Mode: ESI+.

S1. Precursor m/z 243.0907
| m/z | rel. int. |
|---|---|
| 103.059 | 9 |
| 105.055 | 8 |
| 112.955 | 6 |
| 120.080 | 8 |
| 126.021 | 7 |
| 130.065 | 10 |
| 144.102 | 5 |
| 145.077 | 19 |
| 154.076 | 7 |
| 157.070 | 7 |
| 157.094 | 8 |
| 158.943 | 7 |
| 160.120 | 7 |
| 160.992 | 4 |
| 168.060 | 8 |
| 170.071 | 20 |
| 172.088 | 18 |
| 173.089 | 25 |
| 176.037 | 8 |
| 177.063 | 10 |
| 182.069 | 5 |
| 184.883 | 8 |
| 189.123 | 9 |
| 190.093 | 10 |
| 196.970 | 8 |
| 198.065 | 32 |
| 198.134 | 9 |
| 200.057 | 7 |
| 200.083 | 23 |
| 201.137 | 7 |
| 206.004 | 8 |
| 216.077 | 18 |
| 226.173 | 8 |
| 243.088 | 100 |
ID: Tentatively lumichrome, Cc1cc2nc3[nH]c(=O)[nH]c(=O)c3nc2cc1C (C12H10N4O2, [M+H]+). RT = 258 s

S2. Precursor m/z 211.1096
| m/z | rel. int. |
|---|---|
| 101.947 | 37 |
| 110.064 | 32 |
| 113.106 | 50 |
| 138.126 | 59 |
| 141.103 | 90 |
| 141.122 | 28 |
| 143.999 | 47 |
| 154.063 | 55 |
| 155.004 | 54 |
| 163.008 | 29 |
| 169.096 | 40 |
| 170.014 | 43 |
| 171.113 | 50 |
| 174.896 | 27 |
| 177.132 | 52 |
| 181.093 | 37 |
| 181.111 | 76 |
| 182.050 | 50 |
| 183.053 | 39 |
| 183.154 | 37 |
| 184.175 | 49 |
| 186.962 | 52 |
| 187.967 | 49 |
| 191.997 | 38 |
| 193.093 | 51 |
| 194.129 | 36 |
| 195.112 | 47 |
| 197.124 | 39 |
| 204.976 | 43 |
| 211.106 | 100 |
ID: Ion formula probably C10H15N2O3+. Another ion of the same compound would help confirm this. RT = 51 s

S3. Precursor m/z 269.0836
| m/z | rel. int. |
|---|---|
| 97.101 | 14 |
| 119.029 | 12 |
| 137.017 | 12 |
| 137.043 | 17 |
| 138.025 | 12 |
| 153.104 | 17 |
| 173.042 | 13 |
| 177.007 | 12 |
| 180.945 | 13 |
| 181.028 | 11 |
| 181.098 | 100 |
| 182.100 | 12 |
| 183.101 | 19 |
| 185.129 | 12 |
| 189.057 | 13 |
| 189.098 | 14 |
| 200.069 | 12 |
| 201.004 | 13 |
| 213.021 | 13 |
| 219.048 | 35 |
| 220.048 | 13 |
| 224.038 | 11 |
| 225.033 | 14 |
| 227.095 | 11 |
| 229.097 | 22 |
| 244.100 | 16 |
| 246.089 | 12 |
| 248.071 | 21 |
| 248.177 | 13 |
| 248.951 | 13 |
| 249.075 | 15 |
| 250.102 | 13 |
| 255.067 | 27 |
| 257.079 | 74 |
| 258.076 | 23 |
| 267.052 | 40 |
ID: Neutral losses: HF to 249.075, C4H8 to 213.021. Fragments with one fitting formula: 153.104 C8H13N2O+, 97.101 C7H13+. No formula scored well. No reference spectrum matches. RT = 159 s

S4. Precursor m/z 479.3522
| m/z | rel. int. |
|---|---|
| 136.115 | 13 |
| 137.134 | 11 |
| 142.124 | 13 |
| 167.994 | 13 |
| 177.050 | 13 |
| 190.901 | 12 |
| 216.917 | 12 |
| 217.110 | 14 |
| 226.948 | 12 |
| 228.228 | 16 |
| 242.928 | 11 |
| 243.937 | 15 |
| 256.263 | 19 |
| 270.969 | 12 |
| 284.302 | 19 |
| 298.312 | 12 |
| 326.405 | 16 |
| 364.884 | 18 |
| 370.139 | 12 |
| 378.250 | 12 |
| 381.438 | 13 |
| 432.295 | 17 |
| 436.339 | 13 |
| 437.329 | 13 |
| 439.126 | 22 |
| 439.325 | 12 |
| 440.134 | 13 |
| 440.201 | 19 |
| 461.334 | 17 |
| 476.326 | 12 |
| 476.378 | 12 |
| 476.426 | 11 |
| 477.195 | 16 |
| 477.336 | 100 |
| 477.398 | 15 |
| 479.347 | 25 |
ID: Fragments with one fitting formula: 142.124 C8H16NO+, 137.134 C10H17+. No formula scored well. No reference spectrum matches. RT = 807 s

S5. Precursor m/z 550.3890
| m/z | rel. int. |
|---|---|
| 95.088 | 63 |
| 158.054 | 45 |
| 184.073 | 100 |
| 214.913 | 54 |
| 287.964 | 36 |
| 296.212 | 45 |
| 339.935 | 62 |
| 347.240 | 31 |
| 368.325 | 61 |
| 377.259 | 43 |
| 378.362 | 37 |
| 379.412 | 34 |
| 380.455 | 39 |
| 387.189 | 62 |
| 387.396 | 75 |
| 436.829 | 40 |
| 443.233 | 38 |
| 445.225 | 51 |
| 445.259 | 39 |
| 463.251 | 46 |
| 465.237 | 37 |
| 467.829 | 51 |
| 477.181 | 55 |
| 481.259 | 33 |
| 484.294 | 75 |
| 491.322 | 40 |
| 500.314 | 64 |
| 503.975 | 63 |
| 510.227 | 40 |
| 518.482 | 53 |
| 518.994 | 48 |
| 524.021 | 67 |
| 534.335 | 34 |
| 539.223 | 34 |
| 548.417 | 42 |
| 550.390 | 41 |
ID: Ion formula probably C28H57NO7P+. Some main peaks are unassigned, so the spectrum may be mixed. RT = 622 s

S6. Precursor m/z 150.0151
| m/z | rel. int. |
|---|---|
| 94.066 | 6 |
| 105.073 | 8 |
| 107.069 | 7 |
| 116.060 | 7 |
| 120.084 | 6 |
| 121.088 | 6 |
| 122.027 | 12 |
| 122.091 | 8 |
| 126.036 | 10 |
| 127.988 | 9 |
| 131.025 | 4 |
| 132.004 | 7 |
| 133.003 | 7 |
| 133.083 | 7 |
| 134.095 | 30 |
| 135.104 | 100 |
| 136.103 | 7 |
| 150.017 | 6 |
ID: No formula scored well. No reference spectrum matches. RT = 106 s

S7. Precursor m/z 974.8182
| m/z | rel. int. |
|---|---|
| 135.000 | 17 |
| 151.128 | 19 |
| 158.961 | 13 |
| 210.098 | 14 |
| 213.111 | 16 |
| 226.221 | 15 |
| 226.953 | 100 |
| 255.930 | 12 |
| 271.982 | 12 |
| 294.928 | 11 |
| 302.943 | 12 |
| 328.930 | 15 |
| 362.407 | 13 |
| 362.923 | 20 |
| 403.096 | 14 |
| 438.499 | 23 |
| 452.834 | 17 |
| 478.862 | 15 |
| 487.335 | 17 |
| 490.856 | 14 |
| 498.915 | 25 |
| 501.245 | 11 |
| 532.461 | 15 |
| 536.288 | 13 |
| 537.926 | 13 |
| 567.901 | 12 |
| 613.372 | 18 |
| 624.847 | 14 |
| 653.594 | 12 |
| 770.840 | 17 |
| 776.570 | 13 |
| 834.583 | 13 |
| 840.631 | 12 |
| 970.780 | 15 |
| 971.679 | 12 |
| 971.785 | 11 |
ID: Ion formula probably C63H108NO6+. Some main peaks are unassigned, so the spectrum may be mixed. RT = 871 s

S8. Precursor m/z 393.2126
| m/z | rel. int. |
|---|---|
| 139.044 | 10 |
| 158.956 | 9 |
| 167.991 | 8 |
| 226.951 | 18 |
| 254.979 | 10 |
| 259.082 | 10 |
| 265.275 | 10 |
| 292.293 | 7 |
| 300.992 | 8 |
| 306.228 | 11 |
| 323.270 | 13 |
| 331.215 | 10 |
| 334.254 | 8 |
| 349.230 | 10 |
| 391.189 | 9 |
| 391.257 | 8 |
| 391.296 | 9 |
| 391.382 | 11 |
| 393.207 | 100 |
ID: Ion formula probably C22H34NOS2+. The selected precursor is its M+1 isotope peak. RT = 833 s

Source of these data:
Source given for the study: mixed oral bacterial isolates
Instrument: maXis
Preparation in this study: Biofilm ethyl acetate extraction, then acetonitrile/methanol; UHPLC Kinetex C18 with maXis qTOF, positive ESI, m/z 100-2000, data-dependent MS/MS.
Run details: material: biofilm extract; medium: SHI medium with sucrose
Dataset: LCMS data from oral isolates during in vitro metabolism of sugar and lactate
